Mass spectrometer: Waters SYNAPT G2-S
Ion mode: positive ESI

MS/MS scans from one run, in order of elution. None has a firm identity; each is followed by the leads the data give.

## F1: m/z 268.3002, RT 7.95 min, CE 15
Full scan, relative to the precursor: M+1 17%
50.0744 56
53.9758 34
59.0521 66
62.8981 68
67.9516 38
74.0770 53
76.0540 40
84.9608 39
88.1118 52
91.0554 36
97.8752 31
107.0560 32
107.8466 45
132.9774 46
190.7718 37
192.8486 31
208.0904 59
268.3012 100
Tentative composition C18H38N+. This ion alone may not settle the call. Some main peaks are unassigned, so the spectrum may be mixed.

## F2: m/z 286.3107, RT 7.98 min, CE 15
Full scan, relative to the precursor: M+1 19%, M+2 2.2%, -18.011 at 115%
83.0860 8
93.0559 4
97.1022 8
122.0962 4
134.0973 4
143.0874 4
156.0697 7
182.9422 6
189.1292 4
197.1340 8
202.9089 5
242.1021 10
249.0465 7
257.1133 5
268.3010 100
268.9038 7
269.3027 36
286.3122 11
Probably SPB 18:0;O, C18H39NO, as [M+H]+. Confidence 0.82.
Peak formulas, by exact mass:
83.0860 C6H11+
97.1022 C7H13+ (C11H27NO lost)
268.3010 C18H38N+ (H2O lost)
286.3122 C18H40NO+ (precursor)

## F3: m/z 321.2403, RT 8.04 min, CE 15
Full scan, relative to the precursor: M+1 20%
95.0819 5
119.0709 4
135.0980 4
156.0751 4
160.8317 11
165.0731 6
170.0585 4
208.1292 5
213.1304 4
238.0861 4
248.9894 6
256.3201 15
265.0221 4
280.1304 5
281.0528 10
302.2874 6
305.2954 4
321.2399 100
Not annotated.

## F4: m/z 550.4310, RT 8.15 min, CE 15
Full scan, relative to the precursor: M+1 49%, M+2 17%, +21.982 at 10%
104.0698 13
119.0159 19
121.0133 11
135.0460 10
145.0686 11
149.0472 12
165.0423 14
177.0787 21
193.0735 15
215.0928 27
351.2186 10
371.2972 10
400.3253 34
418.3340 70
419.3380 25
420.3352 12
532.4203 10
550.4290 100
Precursor loses H2O to 532.4203.

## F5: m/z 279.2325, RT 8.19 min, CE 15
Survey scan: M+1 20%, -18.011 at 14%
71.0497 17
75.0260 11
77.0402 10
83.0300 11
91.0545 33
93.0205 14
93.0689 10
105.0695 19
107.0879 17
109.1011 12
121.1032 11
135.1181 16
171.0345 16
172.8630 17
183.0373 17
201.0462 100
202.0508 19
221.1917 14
No annotation.

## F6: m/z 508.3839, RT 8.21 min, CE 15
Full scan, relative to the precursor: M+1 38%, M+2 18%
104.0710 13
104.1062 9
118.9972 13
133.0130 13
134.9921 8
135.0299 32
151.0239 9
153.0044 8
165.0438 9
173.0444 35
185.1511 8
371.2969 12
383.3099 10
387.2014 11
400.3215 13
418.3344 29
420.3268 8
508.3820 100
Unassigned.

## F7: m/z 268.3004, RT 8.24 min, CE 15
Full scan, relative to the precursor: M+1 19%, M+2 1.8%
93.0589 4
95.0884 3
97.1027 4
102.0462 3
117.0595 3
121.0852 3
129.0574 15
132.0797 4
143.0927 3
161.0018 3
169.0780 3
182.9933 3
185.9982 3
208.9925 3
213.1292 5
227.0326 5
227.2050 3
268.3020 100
No annotation.

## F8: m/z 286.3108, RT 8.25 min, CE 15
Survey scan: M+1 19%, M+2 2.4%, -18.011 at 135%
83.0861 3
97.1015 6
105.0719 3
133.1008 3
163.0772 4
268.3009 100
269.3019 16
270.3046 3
A weak lead: SPB 18:0;O, C18H39NO, [M+H]+. This scan alone may not settle the call. Confidence 0.56.
Peak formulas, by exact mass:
97.1015 C7H13+ (C11H27NO lost)
268.3009 C18H38N+ (H2O lost)

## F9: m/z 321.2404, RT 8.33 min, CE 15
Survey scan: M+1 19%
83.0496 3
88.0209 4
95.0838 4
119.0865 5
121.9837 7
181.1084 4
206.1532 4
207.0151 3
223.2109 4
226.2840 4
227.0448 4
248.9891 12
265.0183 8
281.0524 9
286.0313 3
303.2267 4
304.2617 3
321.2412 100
Tentative composition C20H33O3+. The call may need more than this one scan.

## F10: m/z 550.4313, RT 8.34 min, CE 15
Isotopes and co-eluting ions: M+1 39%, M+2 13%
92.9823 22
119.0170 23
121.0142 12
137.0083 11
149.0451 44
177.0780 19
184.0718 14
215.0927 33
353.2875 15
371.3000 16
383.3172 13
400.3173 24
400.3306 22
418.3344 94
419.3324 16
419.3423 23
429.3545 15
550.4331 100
Unknown.

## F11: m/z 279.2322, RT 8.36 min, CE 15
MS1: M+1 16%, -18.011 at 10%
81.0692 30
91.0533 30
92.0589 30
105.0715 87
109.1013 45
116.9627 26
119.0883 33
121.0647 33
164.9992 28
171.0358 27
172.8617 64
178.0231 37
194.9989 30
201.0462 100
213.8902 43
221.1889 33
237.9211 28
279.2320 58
No annotation.

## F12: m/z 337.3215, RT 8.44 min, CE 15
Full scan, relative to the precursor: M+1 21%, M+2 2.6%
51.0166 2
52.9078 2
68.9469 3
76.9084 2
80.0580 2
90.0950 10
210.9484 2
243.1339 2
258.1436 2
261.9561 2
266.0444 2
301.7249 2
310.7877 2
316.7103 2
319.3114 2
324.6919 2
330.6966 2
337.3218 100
Precursor loses H2O to 319.3114.

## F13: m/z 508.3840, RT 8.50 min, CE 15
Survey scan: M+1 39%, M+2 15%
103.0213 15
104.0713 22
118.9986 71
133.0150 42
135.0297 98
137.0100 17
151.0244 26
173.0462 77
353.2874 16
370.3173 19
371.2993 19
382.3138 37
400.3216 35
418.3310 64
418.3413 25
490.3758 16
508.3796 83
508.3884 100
Precursor loses H2O to 490.3758.

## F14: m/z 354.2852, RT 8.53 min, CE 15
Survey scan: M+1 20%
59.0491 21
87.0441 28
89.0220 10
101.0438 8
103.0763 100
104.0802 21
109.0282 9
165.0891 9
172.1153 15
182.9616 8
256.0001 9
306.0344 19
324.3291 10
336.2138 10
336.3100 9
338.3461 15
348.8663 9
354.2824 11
Ion C17H40NO6+, likely [M+NH4]+ of C17H36O6; structure open. Class: Organooxygen compounds. This scan alone may not settle the call. Confidence 0.85.
Possible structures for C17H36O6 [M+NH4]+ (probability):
CCCCOCCOCCOCOCCOCCOCCCC, p=34%
something else, p=66%
Peak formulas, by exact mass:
59.0491 C3H7O+
87.0441 C4H7O2+
103.0763 C5H11O2+
109.0282 C6H5O2+
354.2824 C17H40NO6+ (precursor)

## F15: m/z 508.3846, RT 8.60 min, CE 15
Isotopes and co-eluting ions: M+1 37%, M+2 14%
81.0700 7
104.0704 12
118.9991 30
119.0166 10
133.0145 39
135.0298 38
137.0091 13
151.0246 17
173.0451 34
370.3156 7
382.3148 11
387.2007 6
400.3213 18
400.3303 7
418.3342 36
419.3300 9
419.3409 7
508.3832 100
Not annotated.

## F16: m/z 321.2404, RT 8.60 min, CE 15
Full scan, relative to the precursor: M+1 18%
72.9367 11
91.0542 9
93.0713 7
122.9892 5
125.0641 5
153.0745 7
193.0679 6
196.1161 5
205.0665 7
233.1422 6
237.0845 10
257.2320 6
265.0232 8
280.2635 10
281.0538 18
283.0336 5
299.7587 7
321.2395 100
Not annotated.

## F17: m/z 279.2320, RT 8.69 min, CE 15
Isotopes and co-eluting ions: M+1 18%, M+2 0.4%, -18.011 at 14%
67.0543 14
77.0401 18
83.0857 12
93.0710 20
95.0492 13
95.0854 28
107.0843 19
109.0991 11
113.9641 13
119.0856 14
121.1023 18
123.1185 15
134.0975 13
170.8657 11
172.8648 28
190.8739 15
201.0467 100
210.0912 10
No annotation.

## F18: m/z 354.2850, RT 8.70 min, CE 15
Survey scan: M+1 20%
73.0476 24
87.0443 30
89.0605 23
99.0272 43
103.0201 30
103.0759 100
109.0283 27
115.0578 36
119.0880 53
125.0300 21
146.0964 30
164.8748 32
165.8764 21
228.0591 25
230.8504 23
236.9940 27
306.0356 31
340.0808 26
Unassigned.

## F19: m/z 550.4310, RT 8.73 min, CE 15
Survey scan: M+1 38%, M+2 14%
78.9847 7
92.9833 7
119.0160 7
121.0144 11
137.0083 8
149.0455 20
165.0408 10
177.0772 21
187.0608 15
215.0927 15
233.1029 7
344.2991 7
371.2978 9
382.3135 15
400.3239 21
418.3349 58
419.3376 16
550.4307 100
Ranked ion formulas (unconfirmed): C30H64NO3S2+ (score 0.53, explains 94%). Top candidate: [M+H]+ of C30H63NO3S2. Assuming C30H64NO3S2+: assigned ions: 418.3349 C23H48NO3S+, 400.3239 C23H46NO2S+, 371.2978 C22H43O2S+, 344.2991 C20H42NOS+, 233.1029 C11H21OS2+, 215.0927 C11H19S2+, 187.0608 C9H15S2+, 177.0772 C8H17S2+, 165.0408 C6H13OS2+, 149.0455 C6H13S2+, 137.0083 C4H9OS2+, 121.0144 C4H9S2+, 119.0160 C4H7O2S+, 92.9833 C2H5S2+, 78.9847 CH3O2S+.

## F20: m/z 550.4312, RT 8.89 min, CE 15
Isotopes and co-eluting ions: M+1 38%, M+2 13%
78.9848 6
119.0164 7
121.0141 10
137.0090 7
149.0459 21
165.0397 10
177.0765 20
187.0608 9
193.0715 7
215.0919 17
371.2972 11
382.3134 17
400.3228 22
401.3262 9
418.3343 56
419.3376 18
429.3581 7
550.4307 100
Ranked ion formulas (unconfirmed): C30H64NO3S2+ (score 0.15, explains 91%).

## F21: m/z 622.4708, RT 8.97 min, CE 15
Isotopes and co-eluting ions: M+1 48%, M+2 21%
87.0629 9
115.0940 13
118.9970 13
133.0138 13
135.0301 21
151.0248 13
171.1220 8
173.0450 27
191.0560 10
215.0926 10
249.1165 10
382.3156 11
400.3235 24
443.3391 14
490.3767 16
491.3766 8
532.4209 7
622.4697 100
Unassigned.

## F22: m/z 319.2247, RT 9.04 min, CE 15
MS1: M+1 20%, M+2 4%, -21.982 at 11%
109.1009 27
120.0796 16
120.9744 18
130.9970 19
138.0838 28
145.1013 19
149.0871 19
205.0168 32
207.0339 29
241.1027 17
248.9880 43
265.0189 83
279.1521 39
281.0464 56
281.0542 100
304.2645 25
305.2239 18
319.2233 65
Unassigned.

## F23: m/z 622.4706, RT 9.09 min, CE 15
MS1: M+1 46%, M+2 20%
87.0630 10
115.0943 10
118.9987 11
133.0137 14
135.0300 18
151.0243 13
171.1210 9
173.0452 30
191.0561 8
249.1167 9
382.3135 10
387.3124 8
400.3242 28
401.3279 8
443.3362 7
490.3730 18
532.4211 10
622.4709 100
Not annotated.

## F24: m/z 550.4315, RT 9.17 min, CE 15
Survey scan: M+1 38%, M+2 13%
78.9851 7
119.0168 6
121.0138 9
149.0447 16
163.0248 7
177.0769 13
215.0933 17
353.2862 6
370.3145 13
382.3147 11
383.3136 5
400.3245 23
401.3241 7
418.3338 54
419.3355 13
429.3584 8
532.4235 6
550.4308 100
Precursor loses H2O to 532.4235.

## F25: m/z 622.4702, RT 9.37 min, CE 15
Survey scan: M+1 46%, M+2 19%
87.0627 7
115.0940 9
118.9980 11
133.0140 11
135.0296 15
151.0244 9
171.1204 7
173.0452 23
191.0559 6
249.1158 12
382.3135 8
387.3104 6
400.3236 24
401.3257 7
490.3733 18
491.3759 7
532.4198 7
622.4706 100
Ranked ion formulas (unconfirmed): C33H68NO7S+ (score 0.15, explains 86%).
